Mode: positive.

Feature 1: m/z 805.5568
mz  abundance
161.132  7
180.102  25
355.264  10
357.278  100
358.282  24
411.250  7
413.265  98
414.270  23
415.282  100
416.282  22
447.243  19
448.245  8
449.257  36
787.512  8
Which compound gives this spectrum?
[M+Na]+ of C48H78O8; a weak lead is CC(CCC(=O)O)C1CCC2C3C(O)CC4CC(OC(=O)CCC(C)C5CCC6C7C(O)CC8CC(O)CCC8(C)C7CC(O)C56C)CCC4(C)C3CCC12C or something close to it. This ion alone may not settle the call. Confidence 0.50. RT = 371 s

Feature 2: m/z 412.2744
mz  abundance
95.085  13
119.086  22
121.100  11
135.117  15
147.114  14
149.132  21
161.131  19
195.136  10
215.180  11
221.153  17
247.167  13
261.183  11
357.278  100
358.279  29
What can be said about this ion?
Low-mass fragments fit 149.132 C11H17+, 135.117 C10H15+, 119.086 C9H11+, 95.085 C7H11+. No formula scored well. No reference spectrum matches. RT = 400 s

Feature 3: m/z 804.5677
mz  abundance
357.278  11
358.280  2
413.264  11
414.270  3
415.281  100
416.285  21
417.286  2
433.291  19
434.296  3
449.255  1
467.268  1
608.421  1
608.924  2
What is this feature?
Ion formula probably C39H82NO15+. The call may need more than this one scan. Confidence 0.56. RT = 409 s.
Possible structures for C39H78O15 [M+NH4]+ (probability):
CCCCCCCCCCCCCOCCOCCOCCOCCOCCOCCOCCOCCOCCOCCOCCOCCOCC(=O)O 0.24
not listed 0.76

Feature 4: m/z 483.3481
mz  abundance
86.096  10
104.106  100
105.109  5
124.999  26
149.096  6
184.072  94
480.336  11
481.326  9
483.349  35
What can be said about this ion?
Low-mass fragments fit 104.106 C5H14NO+, 86.096 C5H12N+. Possible markers: 104.106 (choline). No formula scored well. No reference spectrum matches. RT = 433 s

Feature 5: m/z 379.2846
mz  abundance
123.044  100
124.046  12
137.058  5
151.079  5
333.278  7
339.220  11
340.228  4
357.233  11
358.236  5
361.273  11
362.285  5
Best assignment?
Losses from the precursor: H2O to 361.273. Ion C23H39O4+, likely [M+H]+ of C23H38O4; structure open. A better scan would help confirm this. Confidence 0.90. RT = 457 s

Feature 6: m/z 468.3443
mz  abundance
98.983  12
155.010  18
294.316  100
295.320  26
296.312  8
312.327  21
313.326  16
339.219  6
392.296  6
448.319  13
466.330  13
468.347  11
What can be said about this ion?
Fragment formulas: 312.327 C20H42NO+, 294.316 C20H40N+, 155.010 C3H8O5P+. Likely the lipid LPE O-18:0 (C23H50NO6P, [M+H]+). Confidence 0.89. RT = 465 s

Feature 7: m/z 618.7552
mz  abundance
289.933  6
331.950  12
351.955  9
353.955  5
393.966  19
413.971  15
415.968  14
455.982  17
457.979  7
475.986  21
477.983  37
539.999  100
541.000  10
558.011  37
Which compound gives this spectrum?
Likely inorganic or metal-containing ion. Confidence 0.80. RT = 584 s

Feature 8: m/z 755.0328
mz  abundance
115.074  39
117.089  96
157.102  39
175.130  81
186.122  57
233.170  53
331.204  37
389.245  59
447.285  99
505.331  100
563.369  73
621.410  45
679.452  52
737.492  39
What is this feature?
Low-mass fragments fit 157.102 C12H13+. No formula scored well. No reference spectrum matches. RT = 590 s

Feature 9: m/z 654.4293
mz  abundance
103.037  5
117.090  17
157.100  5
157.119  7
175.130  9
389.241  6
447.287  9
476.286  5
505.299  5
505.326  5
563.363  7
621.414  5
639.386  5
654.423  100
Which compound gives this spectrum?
Losses from the precursor: C3H9NO2 to 563.363. No formula scored well. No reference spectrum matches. RT = 593 s

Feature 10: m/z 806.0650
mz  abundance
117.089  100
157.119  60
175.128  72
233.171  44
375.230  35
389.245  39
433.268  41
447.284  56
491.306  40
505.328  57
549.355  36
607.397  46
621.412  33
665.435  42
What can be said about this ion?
No formula scored well. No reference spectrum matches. RT = 599 s

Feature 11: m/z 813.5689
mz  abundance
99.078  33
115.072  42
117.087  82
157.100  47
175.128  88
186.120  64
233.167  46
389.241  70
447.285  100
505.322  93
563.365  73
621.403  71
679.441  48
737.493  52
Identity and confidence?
Low-mass fragments fit 157.100 C12H13+. No formula scored well. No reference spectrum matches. RT = 613 s

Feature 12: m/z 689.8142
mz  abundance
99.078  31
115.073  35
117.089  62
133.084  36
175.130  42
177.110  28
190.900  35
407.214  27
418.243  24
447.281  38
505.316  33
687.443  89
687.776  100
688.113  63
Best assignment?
No formula scored well. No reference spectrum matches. RT = 616 s

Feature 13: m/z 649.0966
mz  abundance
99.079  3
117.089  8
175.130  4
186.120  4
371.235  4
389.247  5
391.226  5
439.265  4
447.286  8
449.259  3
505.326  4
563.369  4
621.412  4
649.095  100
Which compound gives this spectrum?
No formula scored well. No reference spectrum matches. RT = 626 s

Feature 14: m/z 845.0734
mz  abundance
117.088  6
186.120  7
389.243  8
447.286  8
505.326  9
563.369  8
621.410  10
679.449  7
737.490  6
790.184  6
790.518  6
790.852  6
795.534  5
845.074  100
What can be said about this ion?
No formula scored well. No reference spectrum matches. RT = 629 s

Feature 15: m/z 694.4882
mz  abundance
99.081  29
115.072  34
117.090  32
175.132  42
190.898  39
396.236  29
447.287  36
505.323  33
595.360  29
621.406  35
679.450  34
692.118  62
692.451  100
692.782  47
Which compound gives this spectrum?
Low-mass fragments fit 99.081 C6H11O+. No formula scored well. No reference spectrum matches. RT = 635 s

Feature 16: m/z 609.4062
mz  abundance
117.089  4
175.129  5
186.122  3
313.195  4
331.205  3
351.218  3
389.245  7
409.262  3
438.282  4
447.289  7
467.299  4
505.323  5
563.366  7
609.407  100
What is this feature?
Losses from the precursor: C2H6O to 563.366. No formula scored well. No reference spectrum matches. RT = 653 s

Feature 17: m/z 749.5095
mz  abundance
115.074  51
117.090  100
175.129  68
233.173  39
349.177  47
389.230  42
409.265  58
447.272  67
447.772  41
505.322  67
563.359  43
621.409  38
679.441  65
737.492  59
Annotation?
No formula scored well. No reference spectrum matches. RT = 661 s

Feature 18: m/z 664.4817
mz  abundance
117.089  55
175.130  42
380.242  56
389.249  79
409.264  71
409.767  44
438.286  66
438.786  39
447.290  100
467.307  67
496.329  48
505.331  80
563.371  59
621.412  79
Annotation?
No formula scored well. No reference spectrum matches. RT = 705 s

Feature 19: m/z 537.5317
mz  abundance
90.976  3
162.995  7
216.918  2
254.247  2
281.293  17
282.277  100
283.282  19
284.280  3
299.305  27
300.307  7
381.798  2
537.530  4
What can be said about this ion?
Assigned ions: 299.305 C18H39N2O+, 282.277 C18H36NO+, 281.293 C18H37N2+. [M+H]+ of C34H68N2O2; a weak lead is N-[2-(hexadecanoylamino)ethyl]hexadecanamide, CCCCCCCCCCCCCCCC(=O)NCCNC(=O)CCCCCCCCCCCCCCC or something close to it. Class: Fatty Acyls. Confidence 0.68. RT = 717 s.
Possible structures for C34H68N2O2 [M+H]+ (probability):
N-[2-(hexadecanoylamino)ethyl]hexadecanamide, CCCCCCCCCCCCCCCC(=O)NCCNC(=O)CCCCCCCCCCCCCCC 0.68
not listed 0.32

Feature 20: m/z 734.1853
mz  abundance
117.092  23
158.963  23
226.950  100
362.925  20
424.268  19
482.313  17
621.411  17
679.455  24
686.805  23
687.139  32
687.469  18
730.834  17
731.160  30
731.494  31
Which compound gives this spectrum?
Low-mass fragments fit 117.092 C6H13O2+. No formula scored well. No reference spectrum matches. RT = 729 s

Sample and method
Sample origin: Rattus norvegicus
MS platform: impact
Preparation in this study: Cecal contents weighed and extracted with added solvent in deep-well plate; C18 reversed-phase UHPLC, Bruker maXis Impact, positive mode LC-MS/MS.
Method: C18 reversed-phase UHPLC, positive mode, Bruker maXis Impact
Material: cecal content
Repository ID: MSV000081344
